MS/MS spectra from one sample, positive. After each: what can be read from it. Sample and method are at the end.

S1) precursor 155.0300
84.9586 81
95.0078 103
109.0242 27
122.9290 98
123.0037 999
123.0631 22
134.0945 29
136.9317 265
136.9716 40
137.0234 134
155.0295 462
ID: Losses from the precursor: CH4O to 123.0037, C2H4O2 to 95.0078. No confident formula. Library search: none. Retention time: 1132 s.

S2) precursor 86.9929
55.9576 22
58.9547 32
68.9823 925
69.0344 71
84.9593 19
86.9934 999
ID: Likely inorganic or metal-containing ion. Retention time: 1141 s.

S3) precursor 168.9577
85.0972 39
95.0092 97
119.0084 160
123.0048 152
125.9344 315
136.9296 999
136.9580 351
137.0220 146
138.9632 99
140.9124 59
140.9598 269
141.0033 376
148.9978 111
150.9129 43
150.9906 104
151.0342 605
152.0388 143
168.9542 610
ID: Likely inorganic or metal-containing ion. This scan alone may not settle the call. Retention time: 1172 s.

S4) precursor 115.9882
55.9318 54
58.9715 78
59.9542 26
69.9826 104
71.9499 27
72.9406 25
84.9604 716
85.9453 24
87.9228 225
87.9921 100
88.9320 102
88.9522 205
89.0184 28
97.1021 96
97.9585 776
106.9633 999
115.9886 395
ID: Likely inorganic or metal-containing ion. Retention time: 1187 s.

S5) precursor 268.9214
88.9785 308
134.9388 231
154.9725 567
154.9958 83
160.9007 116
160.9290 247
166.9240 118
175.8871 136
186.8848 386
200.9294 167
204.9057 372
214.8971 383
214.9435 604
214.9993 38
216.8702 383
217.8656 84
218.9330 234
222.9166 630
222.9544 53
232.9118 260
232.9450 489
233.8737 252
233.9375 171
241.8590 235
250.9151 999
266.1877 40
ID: Losses from the precursor: HCl to 232.9450, CH2O2 to 222.9166, CH2O2 + H2O to 204.9057. No confident formula. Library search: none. Retention time: 1195 s.

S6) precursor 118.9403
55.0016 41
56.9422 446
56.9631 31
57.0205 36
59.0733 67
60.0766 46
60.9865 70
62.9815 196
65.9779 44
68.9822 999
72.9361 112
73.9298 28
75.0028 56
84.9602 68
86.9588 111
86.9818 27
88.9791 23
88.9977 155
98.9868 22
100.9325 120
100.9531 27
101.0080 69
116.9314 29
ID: Likely inorganic or metal-containing ion. Retention time: 1203 s.

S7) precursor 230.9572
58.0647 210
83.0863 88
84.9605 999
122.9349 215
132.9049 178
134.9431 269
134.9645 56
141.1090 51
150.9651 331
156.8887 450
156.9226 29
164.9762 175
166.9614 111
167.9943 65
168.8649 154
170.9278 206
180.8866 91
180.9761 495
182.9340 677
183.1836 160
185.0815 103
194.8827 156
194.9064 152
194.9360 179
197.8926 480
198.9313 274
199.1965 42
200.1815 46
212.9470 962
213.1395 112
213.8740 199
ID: Losses from the precursor: H2O to 212.9470, CH4O to 198.9313, 2 H2O to 194.9360. No confident formula. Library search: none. Retention time: 1249 s.

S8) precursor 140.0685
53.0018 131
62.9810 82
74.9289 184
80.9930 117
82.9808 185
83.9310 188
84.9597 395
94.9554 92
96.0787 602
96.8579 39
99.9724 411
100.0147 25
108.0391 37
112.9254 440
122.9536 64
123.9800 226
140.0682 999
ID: Tentative composition C5H11NNaO2+. This scan alone may not settle the call. Some main peaks are unassigned, so the spectrum may be mixed. Retention time: 1253 s.

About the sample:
Organism: Mus musculus
Acquired on: 6545 Q-TOF LC/MS
Study design: Bronchoalveolar lavage fluid from mice with or without induced acute respiratory distress syndrome (ARDS) was profiled by untargeted metabolomics. ARDS mice were treated with engineered extracellular vesicles carrying IL10 or IL4, compared with LPS-only and sham groups and healthy controls.
Sample metadata: material: bronchoalveolar lavage fluid; latitude and longitude as deposited: 40.00 N, 83.02 W; treatment: LPS ARDS plus IL4 engineered EVs; extract: chloroform-methanol-water (1:3:1); health: ARDS model
Dataset: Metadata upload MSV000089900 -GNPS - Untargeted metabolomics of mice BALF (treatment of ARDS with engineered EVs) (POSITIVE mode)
Tags: BALF, Mouse, ARDS, Extracellular vesicles
